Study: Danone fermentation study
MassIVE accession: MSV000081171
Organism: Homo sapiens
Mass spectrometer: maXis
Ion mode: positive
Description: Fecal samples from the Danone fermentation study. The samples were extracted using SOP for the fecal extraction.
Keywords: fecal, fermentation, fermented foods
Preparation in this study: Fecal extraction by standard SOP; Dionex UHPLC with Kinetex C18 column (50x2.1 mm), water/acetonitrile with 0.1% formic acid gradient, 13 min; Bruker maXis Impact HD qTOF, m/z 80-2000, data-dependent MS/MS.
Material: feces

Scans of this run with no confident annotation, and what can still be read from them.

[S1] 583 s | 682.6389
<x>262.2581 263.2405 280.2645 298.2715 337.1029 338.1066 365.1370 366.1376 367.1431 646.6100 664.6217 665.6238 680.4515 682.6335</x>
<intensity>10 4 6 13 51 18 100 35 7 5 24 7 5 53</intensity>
Ion formula C42H84NO5+; adduct and structure open.

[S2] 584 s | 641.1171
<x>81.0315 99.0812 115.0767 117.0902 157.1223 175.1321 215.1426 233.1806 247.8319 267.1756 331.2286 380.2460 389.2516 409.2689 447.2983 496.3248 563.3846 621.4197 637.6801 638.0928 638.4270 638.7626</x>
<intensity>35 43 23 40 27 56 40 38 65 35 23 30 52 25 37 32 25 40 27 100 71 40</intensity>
Tentative composition C30H25O16+. This scan alone may not settle the call. Much of the strong signal is not assigned to this ion.

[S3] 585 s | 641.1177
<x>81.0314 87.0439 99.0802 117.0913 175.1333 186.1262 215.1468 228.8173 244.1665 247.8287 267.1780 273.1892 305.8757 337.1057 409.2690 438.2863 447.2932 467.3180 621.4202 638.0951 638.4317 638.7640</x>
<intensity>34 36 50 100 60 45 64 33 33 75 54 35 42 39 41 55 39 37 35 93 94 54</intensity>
Tentative composition C30H25O16+. This scan alone may not settle the call. Much of the strong signal is not assigned to this ion.

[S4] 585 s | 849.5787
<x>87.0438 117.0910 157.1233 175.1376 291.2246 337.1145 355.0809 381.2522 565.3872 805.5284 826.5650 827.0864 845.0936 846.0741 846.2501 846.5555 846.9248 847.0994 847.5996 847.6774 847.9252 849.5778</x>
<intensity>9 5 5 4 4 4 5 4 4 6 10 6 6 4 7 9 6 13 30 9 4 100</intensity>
Small ions: 117.0910 C6H13O2+, 87.0438 C4H7O2+. No formula scored well. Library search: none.

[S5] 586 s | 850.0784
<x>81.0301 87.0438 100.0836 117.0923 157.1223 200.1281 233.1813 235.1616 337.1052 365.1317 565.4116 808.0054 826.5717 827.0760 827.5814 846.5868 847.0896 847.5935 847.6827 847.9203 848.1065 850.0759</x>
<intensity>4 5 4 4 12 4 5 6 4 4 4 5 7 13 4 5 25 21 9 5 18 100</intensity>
Small ions: 157.1223 C9H17O2+, 87.0438 C4H7O2+. No formula scored well. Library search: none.

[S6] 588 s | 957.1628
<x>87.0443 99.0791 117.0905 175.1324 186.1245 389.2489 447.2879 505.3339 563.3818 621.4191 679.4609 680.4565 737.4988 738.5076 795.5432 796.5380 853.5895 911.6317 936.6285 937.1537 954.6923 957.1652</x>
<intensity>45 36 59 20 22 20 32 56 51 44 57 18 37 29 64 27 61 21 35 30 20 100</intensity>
Neutral losses: HF to 937.1537. Small ions: 87.0443 C4H7O2+. No formula scored well. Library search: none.

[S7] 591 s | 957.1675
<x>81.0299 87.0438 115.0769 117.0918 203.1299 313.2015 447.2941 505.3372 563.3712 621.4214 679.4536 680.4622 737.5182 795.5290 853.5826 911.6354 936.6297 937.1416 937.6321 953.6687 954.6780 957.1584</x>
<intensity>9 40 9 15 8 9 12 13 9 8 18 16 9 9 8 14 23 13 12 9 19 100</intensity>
Small ions: 117.0918 C6H13O2+, 87.0438 C4H7O2+. No formula scored well. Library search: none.

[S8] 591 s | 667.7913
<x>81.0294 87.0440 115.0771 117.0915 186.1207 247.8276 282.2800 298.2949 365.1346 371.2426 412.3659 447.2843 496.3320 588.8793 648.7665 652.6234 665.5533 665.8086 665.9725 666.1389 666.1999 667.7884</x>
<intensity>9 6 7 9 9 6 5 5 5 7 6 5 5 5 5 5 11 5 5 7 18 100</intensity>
Likely inorganic or metal-containing ion. This scan alone may not settle the call.

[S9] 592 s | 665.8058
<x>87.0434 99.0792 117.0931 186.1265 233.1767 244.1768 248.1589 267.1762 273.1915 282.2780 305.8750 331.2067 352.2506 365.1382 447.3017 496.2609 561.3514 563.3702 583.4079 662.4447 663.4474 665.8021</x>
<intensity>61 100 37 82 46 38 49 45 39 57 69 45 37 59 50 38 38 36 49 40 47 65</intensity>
Likely inorganic or metal-containing ion. This scan alone may not settle the call.

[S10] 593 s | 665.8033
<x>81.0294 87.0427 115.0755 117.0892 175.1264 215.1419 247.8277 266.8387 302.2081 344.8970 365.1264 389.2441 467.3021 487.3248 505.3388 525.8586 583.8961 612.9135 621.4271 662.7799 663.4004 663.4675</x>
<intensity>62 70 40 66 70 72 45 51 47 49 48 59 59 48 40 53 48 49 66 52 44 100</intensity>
Likely inorganic or metal-containing ion. This scan alone may not settle the call.

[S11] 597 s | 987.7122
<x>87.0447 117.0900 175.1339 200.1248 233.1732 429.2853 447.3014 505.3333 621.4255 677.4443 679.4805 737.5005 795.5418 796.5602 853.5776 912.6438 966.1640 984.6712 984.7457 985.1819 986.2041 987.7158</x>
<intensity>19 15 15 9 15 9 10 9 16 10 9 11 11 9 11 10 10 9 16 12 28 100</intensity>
Small ions: 87.0447 C4H7O2+. No formula scored well. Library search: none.

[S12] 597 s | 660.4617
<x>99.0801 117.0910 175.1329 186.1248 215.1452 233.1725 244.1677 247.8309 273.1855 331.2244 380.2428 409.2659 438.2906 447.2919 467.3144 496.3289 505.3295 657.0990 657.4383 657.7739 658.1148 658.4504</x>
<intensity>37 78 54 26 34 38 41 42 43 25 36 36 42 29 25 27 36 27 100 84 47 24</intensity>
Small ions: 117.0910 C6H13O2+. No formula scored well. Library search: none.

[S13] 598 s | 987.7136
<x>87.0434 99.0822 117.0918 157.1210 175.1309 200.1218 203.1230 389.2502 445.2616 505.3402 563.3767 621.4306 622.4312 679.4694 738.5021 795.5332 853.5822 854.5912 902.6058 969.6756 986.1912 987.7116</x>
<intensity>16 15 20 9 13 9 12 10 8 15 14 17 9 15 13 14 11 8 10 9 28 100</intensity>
Small ions: 117.0918 C6H13O2+, 87.0434 C4H7O2+. No formula scored well. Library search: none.

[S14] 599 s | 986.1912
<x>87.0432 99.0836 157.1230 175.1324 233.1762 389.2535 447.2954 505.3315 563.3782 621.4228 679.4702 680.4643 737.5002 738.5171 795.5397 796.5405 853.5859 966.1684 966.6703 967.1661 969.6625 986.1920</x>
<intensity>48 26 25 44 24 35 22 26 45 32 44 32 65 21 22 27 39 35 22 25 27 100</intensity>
Small ions: 157.1230 C9H17O2+, 87.0432 C4H7O2+. No formula scored well. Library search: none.

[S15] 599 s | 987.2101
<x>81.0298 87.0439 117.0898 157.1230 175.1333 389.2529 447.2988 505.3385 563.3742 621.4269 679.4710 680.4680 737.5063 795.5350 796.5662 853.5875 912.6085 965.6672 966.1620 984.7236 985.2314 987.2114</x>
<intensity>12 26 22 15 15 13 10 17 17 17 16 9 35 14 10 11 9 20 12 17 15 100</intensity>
Small ions: 157.1230 C9H17O2+, 87.0439 C4H7O2+. No formula scored well. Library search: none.

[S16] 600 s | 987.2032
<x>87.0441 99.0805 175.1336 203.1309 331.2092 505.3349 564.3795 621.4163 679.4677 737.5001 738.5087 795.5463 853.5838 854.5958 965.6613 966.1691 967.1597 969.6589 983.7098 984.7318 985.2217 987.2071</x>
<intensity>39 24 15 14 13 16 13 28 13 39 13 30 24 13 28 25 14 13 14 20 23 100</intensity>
Small ions: 99.0805 C6H11O+, 87.0441 C4H7O2+. No formula scored well. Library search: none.

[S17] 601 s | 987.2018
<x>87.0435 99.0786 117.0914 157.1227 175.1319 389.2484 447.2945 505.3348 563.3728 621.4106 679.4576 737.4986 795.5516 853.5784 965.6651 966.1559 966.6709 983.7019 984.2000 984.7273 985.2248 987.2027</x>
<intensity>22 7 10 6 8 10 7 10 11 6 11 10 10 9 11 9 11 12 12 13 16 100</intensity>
Small ions: 157.1227 C9H17O2+, 117.0914 C6H13O2+, 87.0435 C4H7O2+. No formula scored well. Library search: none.

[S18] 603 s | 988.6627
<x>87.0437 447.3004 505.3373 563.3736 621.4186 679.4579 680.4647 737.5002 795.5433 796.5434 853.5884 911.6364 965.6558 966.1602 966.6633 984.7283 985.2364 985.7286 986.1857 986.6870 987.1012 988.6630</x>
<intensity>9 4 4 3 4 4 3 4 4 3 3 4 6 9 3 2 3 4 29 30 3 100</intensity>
Small ions: 87.0437 C4H7O2+. No formula scored well. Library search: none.

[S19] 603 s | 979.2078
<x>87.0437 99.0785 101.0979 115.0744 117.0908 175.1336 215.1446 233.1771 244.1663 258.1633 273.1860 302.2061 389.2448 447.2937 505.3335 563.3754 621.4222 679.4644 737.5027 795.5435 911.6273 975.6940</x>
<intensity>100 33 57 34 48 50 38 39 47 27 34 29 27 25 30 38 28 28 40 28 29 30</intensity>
Small ions: 87.0437 C4H7O2+. No formula scored well. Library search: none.

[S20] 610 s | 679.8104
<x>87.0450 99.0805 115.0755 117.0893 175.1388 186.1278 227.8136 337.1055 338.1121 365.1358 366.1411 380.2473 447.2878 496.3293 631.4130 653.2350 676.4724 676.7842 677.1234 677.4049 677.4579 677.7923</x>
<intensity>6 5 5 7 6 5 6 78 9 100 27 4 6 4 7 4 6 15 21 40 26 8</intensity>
Small ions: 115.0755 C6H11O2+, 99.0805 C6H11O+. No formula scored well. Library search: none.

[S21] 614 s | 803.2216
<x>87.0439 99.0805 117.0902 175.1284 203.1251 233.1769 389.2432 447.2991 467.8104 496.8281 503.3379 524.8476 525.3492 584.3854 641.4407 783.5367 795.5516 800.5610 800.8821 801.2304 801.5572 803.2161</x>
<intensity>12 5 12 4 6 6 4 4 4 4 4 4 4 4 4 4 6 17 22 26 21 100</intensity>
Small ions: 99.0805 C6H11O+, 87.0439 C4H7O2+. No formula scored well. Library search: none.

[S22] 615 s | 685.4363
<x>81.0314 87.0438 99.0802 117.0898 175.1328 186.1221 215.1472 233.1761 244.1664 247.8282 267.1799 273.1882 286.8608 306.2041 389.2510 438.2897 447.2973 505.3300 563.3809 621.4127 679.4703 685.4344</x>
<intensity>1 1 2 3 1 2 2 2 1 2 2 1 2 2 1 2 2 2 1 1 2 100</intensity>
Tentative composition C42H63NaO4P+. This ion alone may not settle the call.
